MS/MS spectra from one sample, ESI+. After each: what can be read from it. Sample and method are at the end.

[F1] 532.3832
515.3571:14[C28H51O8+ (loss of NH3)] 403.2319:34[C20H35O8+ (*c1ccc(OCCOCCOCCOCCOCCOCCOCCO)cc1)] 359.2063:6[C18H31O7+] 321.2419:12 315.1796:7[C16H27O6+] 277.2157:88[C18H29O2+ (*CCOCCOc1ccc(C(C)(C)CC(C)(C)C)cc1)] 233.1897:46[C16H25O+ (*CCOc1ccc(C(C)(C)CC(C)(C)C)cc1)] 209.1170:27[C12H17O3+] 191.1063:6[C12H15O2+] 177.1119:29 165.0908:50[C10H13O2+] 147.0802:14[C10H11O+] 133.0858:100 121.0646:33[C8H9O+]
Interpretation: Likely CC(C)(C)CC(C)(C)c1ccc(OCCOCCOCCOCCOCCOCCOCCO)cc1 (C28H50O8, [M+NH4]+). Likely class: Benzene and substituted derivatives. Observed at 358 s.
Possible structures for C28H50O8 [M+NH4]+ (probability): CC(C)(C)CC(C)(C)c1ccc(OCCOCCOCCOCCOCCOCCOCCO)cc1 73%; not listed 27%

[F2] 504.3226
487.2966:18[C29H44O4P+ (loss of NH3)] 431.2342:65[C25H36O4P+ (loss of C4H11N)] 375.1712:100[C21H28O4P+] 319.1087:7[C17H20O4P+]
Interpretation: Tentative composition C29H47NO4P+. Observed at 359 s.
Possible structures for C29H43O4P [M+NH4]+ (probability): CC(C)(C)c1cc2c(c(C(C)(C)C)c1)OP(=O)(O)Oc1c(cc(C(C)(C)C)cc1C(C)(C)C)C2 47%; not listed 53%

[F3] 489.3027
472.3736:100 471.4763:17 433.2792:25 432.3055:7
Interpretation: Tentative composition C29H44O4P+. The selected precursor is its M+2 isotope peak. Observed at 367 s.

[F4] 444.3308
427.3048:10[C24H43O6+ (loss of NH3)] 315.1795:100[C16H27O6+ (*c1ccc(OCCOCCOCCOCCOCCO)cc1)] 277.2158:31 271.1536:7[C14H23O5+] 233.1897:17[C16H25O+ (*CCOc1ccc(C(C)(C)CC(C)(C)C)cc1)] 227.1274:7[C12H19O4+] 209.1169:25[C12H17O3+] 177.1119:10 165.0907:51[C10H13O2+] 147.0802:7[C10H11O+] 133.0858:52 121.0646:35[C8H9O+]
Interpretation: Likely CC(C)(C)CC(C)(C)c1ccc(OCCOCCOCCOCCOCCO)cc1 (C24H42O6, [M+NH4]+). Likely class: Benzene and substituted derivatives. Observed at 371 s.
Possible structures for C24H42O6 [M+NH4]+ (probability): CC(C)(C)CC(C)(C)c1ccc(OCCOCCOCCOCCOCCO)cc1 71%; CCCCCC(C)(C)c1ccc(OCCOCCOCCOCCOCCO)cc1 4%; not listed 25%

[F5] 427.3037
315.1796:48[C16H27O6+] 277.2158:50[C18H29O2+] 271.1538:9[C14H23O5+] 233.1897:47[C16H25O+] 227.1278:7[C12H19O4+] 209.1170:31[C12H17O3+] 185.1167:6[C10H17O3+] 177.1120:12 165.0908:94[C10H13O2+] 147.0803:17[C10H11O+] 133.0858:83 121.0646:100[C8H9O+]
Interpretation: Tentatively CC(C)(C)CC(C)(C)c1ccc(OCCOCCOCCOCCOCCO)cc1 (C24H42O6, [M+H]+). Likely class: Benzene and substituted derivatives. Observed at 373 s.
Possible structures for C24H42O6 [M+H]+ (probability): CC(C)(C)CC(C)(C)c1ccc(OCCOCCOCCOCCOCCO)cc1 69%; CCCCCC(C)(C)c1ccc(OCCOCCOCCOCCOCCO)cc1 4%; not listed 27%

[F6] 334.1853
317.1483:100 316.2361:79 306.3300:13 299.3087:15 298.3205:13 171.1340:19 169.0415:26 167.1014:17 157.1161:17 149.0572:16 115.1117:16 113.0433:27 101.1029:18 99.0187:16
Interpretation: Composition C15H28NO7+; not identified further. A better scan would help confirm this. Observed at 375 s.

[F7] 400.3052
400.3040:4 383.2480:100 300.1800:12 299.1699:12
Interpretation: Composition C22H42NO5+; not identified further. A better scan would help confirm this. Much of the strong signal is not assigned to this ion. Observed at 377 s.

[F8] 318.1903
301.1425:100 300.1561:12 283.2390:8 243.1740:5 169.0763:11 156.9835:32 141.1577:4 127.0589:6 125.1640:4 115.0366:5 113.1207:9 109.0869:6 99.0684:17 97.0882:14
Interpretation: Composition C15H28NO6+; not identified further. A better scan would help confirm this. Much of the strong signal is not assigned to this ion. Observed at 378 s.

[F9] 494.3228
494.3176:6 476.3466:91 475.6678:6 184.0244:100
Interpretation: Tentative composition C24H49NO7P+. Observed at 381 s.

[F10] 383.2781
277.2158:11[C18H29O2+ (*CCOCCOc1ccc(C(C)(C)CC(C)(C)C)cc1)] 271.1537:100[C14H23O5+ (*c1ccc(OCCOCCOCCOCCO)cc1)] 233.1898:7[C16H25O+ (*CCOc1ccc(C(C)(C)CC(C)(C)C)cc1)] 209.1171:20[C12H17O3+] 183.1013:7[C10H15O3+] 177.1119:8 165.0908:55[C10H13O2+] 147.0805:5[C10H11O+] 133.0858:28 123.0415:5 121.0646:44[C8H9O+]
Interpretation: Likely Triton X-45(n=4), CC(C)(C)CC(C)(C)c1ccc(OCCOCCOCCOCCO)cc1 (C22H38O5, [M+H]+). Likely class: Benzene and substituted derivatives. Observed at 381 s.
Possible structures for C22H38O5 [M+H]+ (probability): Triton X-45(n=4), CC(C)(C)CC(C)(C)c1ccc(OCCOCCOCCOCCO)cc1 74%; not listed 26%

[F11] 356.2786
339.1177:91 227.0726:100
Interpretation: Composition C20H38NO4+; not identified further. A better scan would help confirm this. Much of the strong signal is not assigned to this ion. Observed at 386 s.

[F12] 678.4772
661.4518:7[C35H65O11+ (loss of NH3)] 335.2577:10[C21H35O3+] 291.2313:82[C19H31O2+] 273.2206:9[C19H29O+] 247.2053:39[C17H27O+] 209.1169:10[C12H17O3+] 191.1064:7[C12H15O2+] 177.1119:30[C8H17O4+] 175.0962:6[C8H15O4+] 165.0908:20[C10H13O2+] 147.0803:9[C10H11O+] 133.0858:100[C6H13O3+] 131.0700:9[C6H11O3+] 121.0646:11[C8H9O+]
Interpretation: Tentatively CCCCCCCCCc1ccc(OCCOCCOCCOCCOCCOCCOCCOCCOCCOCCO)cc1 or a related isomer (C35H64O11, [M+NH4]+). Likely class: Phenol ethers. Observed at 388 s.
Possible structures for C35H64O11 [M+NH4]+ (probability): CCCCCCCCCc1ccc(OCCOCCOCCOCCOCCOCCOCCOCCOCCOCCO)cc1 34%; CC(C)CC(C)CC(C)c1ccc(OCCOCCOCCOCCOCCOCCOCCOCCOCCOCCO)cc1 6%; CCC(C)CCC(CC)c1ccc(OCCOCCOCCOCCOCCOCCOCCOCCOCCOCCO)cc1 6%; CCCCCCC(C)(C)c1ccc(OCCOCCOCCOCCOCCOCCOCCOCCOCCOCCO)cc1 4%; CC(C)CCCCCCc1ccc(OCCOCCOCCOCCOCCOCCOCCOCCOCCOCCO)cc1 3%; not listed 47%

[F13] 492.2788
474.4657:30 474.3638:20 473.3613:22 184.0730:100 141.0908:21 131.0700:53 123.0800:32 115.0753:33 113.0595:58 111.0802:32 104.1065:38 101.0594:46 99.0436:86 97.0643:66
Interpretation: Small ions: 141.0908 C8H13O2+, 131.0700 C6H11O3+, 123.0800 C8H11O+, 115.0753 C6H11O2+, 113.0595 C6H9O2+, 111.0802 C7H11O+, 104.1065 C5H14NO+, 101.0594 C5H9O2+, 99.0436 C5H7O2+, 97.0643 C6H9O+. Possible markers: 104.1065 (choline). Observed at 391 s.

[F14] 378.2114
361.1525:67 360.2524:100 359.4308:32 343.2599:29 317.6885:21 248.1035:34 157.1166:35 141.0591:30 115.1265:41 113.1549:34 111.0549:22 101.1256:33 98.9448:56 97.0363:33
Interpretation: Small ions: 111.0549 C5H7N2O+. Observed at 394 s.

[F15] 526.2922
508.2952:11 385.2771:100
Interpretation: Tentative composition C27H45NO7P+. A better scan would help confirm this. Observed at 396 s.

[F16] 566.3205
566.3215:20[C28H50NNaO7P+ (precursor)] 507.2476:100[C25H41NaO7P+ (loss of C3H9N)] 383.2554:27 361.2734:16[C23H37O3+] 146.9818:58[C2H5NaO4P+]
Interpretation: Likely the lipid LPC 20:4 (C28H50NO7P, [M+Na]+). Observed at 396 s.

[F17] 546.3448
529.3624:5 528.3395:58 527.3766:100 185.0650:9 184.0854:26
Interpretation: Tentative composition C28H51NO7P+. The selected precursor is its M+2 isotope peak. Observed at 408 s.

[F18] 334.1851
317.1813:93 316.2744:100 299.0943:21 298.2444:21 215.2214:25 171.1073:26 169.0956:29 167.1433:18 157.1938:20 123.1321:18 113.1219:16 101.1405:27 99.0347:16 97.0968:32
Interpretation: Composition C15H28NO7+; not identified further. A better scan would help confirm this. Observed at 410 s.

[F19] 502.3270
502.3287:100[C26H49NO6P+ (precursor)] 444.2592:3 443.2558:16[C23H40O6P+ (loss of C3H9N)] 361.2735:1[C23H37O3+] 184.0733:1[C5H15NO4P+] 181.0260:2[C5H10O5P+] 163.0154:5[C5H8O4P+] 124.9998:3[C2H6O4P+]
Interpretation: Tentative composition C26H49NO6P+. Observed at 413 s.

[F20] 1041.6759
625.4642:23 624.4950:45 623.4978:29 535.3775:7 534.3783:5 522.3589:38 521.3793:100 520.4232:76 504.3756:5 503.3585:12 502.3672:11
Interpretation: Tentative composition C52H101N2O14P2+. The selected precursor is its M+2 isotope peak. Observed at 414 s.

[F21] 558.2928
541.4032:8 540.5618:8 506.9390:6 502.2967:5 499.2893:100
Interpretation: Tentative composition C26H50KNO7P+. Another ion of the same compound would help confirm this. Observed at 417 s.

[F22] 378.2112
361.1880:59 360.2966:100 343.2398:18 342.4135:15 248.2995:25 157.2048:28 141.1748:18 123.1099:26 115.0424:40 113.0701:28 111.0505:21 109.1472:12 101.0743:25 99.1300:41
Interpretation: Tentative composition C17H32NO8+. A better scan would help confirm this. Observed at 419 s.

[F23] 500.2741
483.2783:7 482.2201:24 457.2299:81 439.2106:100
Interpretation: Composition C23H44NNaO7P+; not identified further. A better scan would help confirm this. Observed at 427 s.

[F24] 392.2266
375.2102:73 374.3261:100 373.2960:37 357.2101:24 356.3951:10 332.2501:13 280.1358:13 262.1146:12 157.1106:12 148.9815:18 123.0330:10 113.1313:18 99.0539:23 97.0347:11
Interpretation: Tentative composition C18H34NO8+. A better scan would help confirm this. Observed at 429 s.

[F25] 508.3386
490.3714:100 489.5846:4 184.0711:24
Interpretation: Tentative composition C25H51NO7P+. Much of the strong signal is not assigned to this ion. Observed at 432 s.

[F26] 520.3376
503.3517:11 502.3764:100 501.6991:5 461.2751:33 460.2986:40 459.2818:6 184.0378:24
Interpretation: Tentative composition C26H51NO7P+. A better scan would help confirm this. Much of the strong signal is not assigned to this ion. Observed at 435 s.

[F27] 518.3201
518.3212:22[C24H50NNaO7P+ (precursor)] 459.2479:100[C21H41NaO7P+ (loss of C3H9N)] 313.2735:74[C19H37O3+] 146.9817:99[C2H5NaO4P+]
Interpretation: A weak lead: LPC 16:0, C24H50NO7P, [M+Na]+. Observed at 436 s.

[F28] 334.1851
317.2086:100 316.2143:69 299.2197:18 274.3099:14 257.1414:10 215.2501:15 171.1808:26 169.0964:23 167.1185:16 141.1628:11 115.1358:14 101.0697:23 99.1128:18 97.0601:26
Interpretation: Composition C15H28NO7+; not identified further. A better scan would help confirm this. Observed at 439 s.

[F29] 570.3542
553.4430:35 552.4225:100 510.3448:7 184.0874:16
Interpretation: Composition C30H53NO7P+; not identified further. A better scan would help confirm this. Much of the strong signal is not assigned to this ion. Observed at 441 s.

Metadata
Mass spectrometer: LTQ Velos ETD
Run type: pooled QC
Method: LC-MS/MS lipidomics positive mode
Study: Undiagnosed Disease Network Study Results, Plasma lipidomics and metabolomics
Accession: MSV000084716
